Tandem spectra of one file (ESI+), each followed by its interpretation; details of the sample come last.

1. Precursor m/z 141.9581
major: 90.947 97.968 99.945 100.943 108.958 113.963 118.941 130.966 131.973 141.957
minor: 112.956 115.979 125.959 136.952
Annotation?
Reads as inorganic or metal-containing ion. (p = 0.80). Eluted at 10.3 min.

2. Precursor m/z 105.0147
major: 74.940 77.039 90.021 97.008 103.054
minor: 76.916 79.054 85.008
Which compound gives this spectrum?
Losses from the precursor: HF to 85.008. Eluted at 10.3 min.

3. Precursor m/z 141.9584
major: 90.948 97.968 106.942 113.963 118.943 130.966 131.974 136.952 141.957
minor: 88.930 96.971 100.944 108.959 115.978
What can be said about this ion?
Reads as inorganic or metal-containing ion. (p = 0.80). Eluted at 10.3 min.

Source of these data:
Organism listed for the study: Escherichia coli
MS platform: maXis 4G
Material: culture supernatant
Medium: tryptic soy broth
Extract: solid-phase extraction, methanol eluate
Project: AMG Bloom Attack
